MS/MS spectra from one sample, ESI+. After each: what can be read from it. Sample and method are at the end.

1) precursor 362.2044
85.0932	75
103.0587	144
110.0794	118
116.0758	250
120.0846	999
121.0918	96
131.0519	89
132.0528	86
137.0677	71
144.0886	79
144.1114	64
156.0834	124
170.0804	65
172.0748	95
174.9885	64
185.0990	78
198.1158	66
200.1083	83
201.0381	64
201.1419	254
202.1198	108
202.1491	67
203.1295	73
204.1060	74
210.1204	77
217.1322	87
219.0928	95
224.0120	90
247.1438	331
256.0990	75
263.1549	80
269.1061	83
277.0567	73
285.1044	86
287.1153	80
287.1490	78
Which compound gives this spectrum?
Tentative composition C19H28N3O4+. Much of the strong signal is not assigned to this ion. RT 3.3 min.

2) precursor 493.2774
86.1021	52
98.1006	65
110.0751	50
112.1178	47
113.0763	38
119.0510	152
120.0618	80
129.1425	72
136.0737	41
143.0855	32
147.0844	38
147.1158	36
155.0830	60	C7H11N2O2+
155.1191	322	C8H15N2O+
156.1259	49
169.1324	60
187.1430	33
198.1203	35
199.1842	33
212.1737	91
214.1899	76
226.1208	54
227.1739	36
229.2033	250	C11H25N4O+
230.2059	38
251.0705	335	C16H11O3+
252.0741	59
265.0851	999
266.0894	109
322.1468	86	C20H20NO3+
348.1472	39
419.1964	69	C25H27N2O4+ (C3H10N2 lost)
426.1930	36
464.2546	74	C27H34N3O4+ (CH3N lost)
476.2459	64
493.2803	400	C28H37N4O4+ (precursor)
Identity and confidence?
Tentatively O=C1CC2NCCCNCCCCN(CCCN1)C(=O)C1c3c(cccc32)OC1c1ccc(O)cc1 or a related isomer (C28H36N4O4, [M+H]+). RT 3.4 min.
Structure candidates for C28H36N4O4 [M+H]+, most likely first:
  O=C1C2c3cc(ccc3OC2c2ccc(O)cc2)C2CC(O)=NCCCN1CCCCNCCCN2, p=0.27
  O=C1CC2NCCCNCCCCN(CCCN1)C(=O)C=Cc1ccc(O)c(c1)Oc1ccc2cc1, p=0.15
  O=C1CC2NCCCNCCCCN(CCCN1)C(=O)C1c3c(cccc32)OC1c1ccc(O)cc1, p=0.14
  something else, p=0.44

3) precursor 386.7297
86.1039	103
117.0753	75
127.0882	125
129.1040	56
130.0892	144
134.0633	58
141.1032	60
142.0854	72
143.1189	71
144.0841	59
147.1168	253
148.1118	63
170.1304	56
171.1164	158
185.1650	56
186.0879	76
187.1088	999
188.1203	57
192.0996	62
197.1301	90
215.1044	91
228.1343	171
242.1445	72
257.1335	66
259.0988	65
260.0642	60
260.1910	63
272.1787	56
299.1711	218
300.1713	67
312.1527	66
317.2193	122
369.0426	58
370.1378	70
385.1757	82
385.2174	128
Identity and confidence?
Low-mass fragments fit 148.1118 C10H14N+, 147.1168 C11H15+, 143.1189 C7H15N2O+, 141.1032 C7H13N2O+. RT 3.4 min.

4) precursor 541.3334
136.0785	76
166.0861	83	C9H12NO2+
187.1458	185	C9H19N2O2+
191.0720	102	C11H11O3+
199.1443	91	C10H19N2O2+
215.1406	146	C10H19N2O3+
218.1051	71	C12H14N2O2+•
236.1123	313
249.1225	93	C13H17N2O3+
253.1582	61	C18H21O+
261.1234	90	C14H17N2O3+
265.1564	241	C14H21N2O3+
266.1553	66	C18H20NO+
279.1307	113
279.1678	204	C10H23N4O5+
281.1483	86	C14H21N2O4+
293.1498	283	C15H21N2O4+
295.1612	161
297.1377	72	C21H17N2+
313.1739	204	C15H25N2O5+
314.1780	96
323.1617	136	C16H23N2O5+
331.1833	154
341.1674	120
349.1992	260	C20H29O5+
362.2481	81	C25H32NO+
377.1832	135	C18H25N4O5+
377.2511	142	C26H33O2+
444.2177	59
458.2258	426
459.2303	77
462.2209	72
480.4789	61
488.2318	82
539.2677	73
541.3361	999	C30H45N4O5+ (precursor)
Best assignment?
Tentative composition C30H45N4O5+. A better scan would help confirm this. RT 3.4 min.

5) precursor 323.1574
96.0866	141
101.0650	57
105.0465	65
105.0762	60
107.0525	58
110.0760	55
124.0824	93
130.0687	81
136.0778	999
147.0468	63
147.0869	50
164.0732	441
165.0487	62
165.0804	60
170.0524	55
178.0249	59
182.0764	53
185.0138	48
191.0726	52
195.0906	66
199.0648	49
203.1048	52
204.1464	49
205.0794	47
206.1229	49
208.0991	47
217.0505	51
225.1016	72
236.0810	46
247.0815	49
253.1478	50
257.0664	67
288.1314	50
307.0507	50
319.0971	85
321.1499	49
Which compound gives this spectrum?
Tentative composition C16H23N2O5+. Much of the strong signal is not assigned to this ion. RT 3.5 min.

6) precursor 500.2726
84.0855	49
86.0996	57
107.0528	86
110.0740	110
130.0548	59
130.0878	411
130.1273	64
136.0747	50	C8H10NO+
137.0647	68
173.1319	60	C13H17+
175.1190	58
187.1221	53	C12H15N2+
203.0735	45
205.1339	287	C12H17N2O+
206.1187	999	C12H16NO2+
207.1196	130
211.1193	44	C8H19O6+
213.1305	47
220.1363	53
223.1439	70	C12H19N2O2+
227.1322	64
245.1469	160
273.1452	56	C12H21N2O5+
277.1925	179	C16H25N2O2+
278.2007	50
317.1367	48
325.2237	76
334.2137	90	C18H28N3O3+
335.2082	58
352.2262	153
425.2369	53
426.2418	43	C24H32N3O4+ (C3H6O2 lost)
452.2664	44
497.2383	45
498.2973	52
500.2759	119	C27H38N3O6+ (precursor)
What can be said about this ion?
C27H38N3O6+; most likely C27H37N3O6 as [M+H]+. No structure assigned. RT 3.5 min.
Structure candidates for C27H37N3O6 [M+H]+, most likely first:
  O=C(CO)NCCCCN(CCCNC(=O)CCc1ccc(O)cc1)C(=O)CCc1ccc(O)cc1 (in silico), p=0.13
  something else, p=0.87

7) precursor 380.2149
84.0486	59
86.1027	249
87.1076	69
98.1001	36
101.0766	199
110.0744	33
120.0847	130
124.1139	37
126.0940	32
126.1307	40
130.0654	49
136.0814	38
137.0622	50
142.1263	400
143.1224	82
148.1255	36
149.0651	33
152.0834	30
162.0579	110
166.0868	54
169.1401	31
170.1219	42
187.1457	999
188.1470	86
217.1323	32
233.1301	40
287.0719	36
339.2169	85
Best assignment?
C19H30N3O5+; most likely C19H29N3O5 as [M+H]+. No structure assigned. Much of the strong signal is not assigned to this ion. RT 3.5 min.

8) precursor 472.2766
107.0564	179
110.0777	95
116.0748	82
130.0510	96	C5H8NO3+
136.0804	470
137.0618	212
137.0807	93	C5H13O4+
147.0481	89
151.0429	70
151.0783	76
155.1199	100
167.0611	78	C11H7N2+
170.0582	78
173.0934	76	C7H13N2O3+
175.1255	85
177.0564	76
178.0915	74
183.1123	76	C9H15N2O2+
205.1368	232
206.1177	999	C12H16NO2+
207.1216	91
210.0745	72
220.1353	162	C13H18NO2+
236.1286	826	C13H18NO3+
237.1301	140
244.0638	127
276.2089	79
277.1890	123
282.1083	70	C12H16N3O5+
294.2128	115
306.2133	110
307.1941	94
320.1270	71	C15H18N3O5+
358.1207	117
367.1350	93
472.2818	230	C26H38N3O5+ (precursor)
Which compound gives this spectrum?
C26H38N3O5+; most likely C26H37N3O5 as [M+H]+. No structure assigned. Class: Phenols. A better scan would help confirm this. RT 3.5 min.
Structure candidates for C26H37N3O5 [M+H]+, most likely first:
  COc1cc(CCC(=O)NCCCN(CCCCN)C(=O)CCc2ccc(O)cc2)ccc1O (in silico), p=0.10
  COc1cc(CCC(=O)N(CCCCN)CCCNC(=O)CCc2ccc(O)cc2)ccc1O (in silico), p=0.04
  something else, p=0.86

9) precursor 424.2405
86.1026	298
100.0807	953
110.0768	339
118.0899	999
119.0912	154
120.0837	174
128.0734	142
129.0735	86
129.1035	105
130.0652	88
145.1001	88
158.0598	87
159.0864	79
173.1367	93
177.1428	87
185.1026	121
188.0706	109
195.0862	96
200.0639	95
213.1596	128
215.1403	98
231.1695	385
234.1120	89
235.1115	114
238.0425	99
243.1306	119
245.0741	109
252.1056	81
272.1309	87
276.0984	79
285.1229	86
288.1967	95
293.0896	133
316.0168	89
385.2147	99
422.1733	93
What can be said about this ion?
Low-mass fragments fit 130.0652 C9H8N+, 129.1035 C6H13N2O+. RT 3.5 min.

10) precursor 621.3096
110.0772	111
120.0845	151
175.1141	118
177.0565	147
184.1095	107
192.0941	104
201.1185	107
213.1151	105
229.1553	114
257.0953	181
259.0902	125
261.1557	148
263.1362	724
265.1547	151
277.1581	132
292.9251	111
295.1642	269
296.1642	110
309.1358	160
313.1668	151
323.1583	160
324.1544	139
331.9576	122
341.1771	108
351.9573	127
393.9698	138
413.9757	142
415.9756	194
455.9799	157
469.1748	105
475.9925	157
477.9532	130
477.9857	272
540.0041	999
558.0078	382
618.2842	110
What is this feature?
Tentative composition C30H45N4O10+. Another ion of the same compound would help confirm this. Much of the strong signal is not assigned to this ion. RT 3.5 min.

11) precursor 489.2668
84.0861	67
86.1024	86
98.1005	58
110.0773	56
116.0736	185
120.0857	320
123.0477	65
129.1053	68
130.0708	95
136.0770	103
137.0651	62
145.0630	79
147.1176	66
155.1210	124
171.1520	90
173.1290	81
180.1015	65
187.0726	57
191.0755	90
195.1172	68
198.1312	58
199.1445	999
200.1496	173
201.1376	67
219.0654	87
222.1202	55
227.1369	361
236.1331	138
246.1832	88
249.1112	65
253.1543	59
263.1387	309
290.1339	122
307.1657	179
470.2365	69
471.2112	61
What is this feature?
Low-mass fragments fit 147.1176 C11H15+, 136.0770 C8H10NO+. RT 3.5 min.

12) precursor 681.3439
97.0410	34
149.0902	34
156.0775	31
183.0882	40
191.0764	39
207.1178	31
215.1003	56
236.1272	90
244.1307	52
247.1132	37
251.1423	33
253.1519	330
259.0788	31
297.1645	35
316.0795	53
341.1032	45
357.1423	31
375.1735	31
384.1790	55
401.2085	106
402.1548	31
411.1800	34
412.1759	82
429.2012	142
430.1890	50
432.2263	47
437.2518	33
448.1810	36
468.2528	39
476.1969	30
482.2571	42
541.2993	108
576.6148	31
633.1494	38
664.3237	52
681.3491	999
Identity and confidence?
Losses from the precursor: NH3 to 664.3237. Low-mass fragments fit 97.0410 C4H5N2O+. RT 3.6 min.

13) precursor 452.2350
86.1026	71
100.0791	332
101.0764	39
103.0537	37
110.1005	49
120.0847	93
126.0903	38
128.1136	53
129.1041	38
131.0849	41	C10H11+
133.0671	38
145.0979	43	C6H13N2O2+
146.0845	999	C9H10N2+•
147.0881	122
147.1146	73
156.0677	51
157.1033	46
169.1359	41
183.1517	50
190.0885	48
196.0846	46
198.1129	42	C10H16NO3+
201.1231	65	C9H17N2O3+
202.1359	42
206.1097	42
213.1285	55	C15H17O+
213.1593	161	C11H21N2O2+
216.0969	37
235.0804	40
239.1748	202	C13H23N2O2+
243.0874	41	C11H15O6+
259.1617	175
263.1044	60	C13H15N2O4+
279.1740	39
291.1849	39
351.1674	41
Best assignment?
C22H34N3O7+; most likely C22H33N3O7 as [M+H]+. No structure assigned. A better scan would help confirm this. RT 3.6 min.

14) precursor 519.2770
86.1024	147
98.0655	87
110.0755	80
116.0738	444
120.0862	299
130.1039	78
143.0893	72
152.0800	74
156.0769	66	C6H10N3O2+
159.1164	119	C12H15+
163.1149	68
171.0815	71	C12H11O+
171.1149	93
175.1196	70	C6H15N4O2+
177.0541	98	C10H9O3+
183.1485	179	C10H19N2O+
197.1034	98
201.1606	73	C10H21N2O2+
211.1457	999	C11H19N2O2+
212.1485	110
215.1318	63
217.1345	86	C13H17N2O+
229.1560	533	C11H21N2O3+
231.1425	64
232.1173	92	C10H18NO5+
233.0890	70	C7H13N4O5+
239.1392	411	C12H19N2O3+
240.1415	69
257.1519	136
261.0399	66
263.1377	520	C14H19N2O3+
264.1358	166	C13H18N3O3+
265.1095	67
336.1586	66
362.1575	70	C19H24NO6+
517.2751	68
Which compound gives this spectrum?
C26H39N4O7+; most likely C26H38N4O7 as [M+H]+. No structure assigned. RT 3.6 min.

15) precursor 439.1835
84.0884	50
86.1021	57
114.0597	56
116.0740	96
121.0837	55
137.0634	45
147.0475	527
148.0488	52
166.0844	55
177.0625	47
178.0900	46
182.1154	94
199.1456	87	C10H19N2O2+
201.0555	999	C12H9O3+
202.0579	259
203.1194	59	C12H15N2O+
204.1026	512	C12H14NO2+
205.1042	51
206.1178	93	C12H16NO2+
221.1315	65	C17H17+
256.0600	591	C14H10NO4+
257.0641	115
265.0854	49	C17H13O3+
275.1778	119
291.0627	93	C13H11N2O6+
292.1973	103
293.1977	74
296.1003	74
297.1086	64	C13H17N2O6+
298.1028	50
307.1689	47	C21H23O2+
309.1088	46	C14H17N2O6+
323.0908	527	C19H15O5+
324.0915	125
422.1582	100	C24H24NO6+ (NH3 lost)
439.1812	72
Best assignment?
C24H27N2O6+; most likely C24H26N2O6 as [M+H]+. No structure assigned. RT 3.6 min.

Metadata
Organism: Mus musculus
MS platform: maXis 4G
Study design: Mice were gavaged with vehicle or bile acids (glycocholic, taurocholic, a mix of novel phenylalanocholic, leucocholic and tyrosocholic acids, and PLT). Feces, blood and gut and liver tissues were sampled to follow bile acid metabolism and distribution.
This injection: extract: methanol-water (7:3); treatment: phenylalanocholic, leucocholic and tyrosocholic acid gavage; material: feces; time: time point 2
Dataset: Bile acids gavage experiment
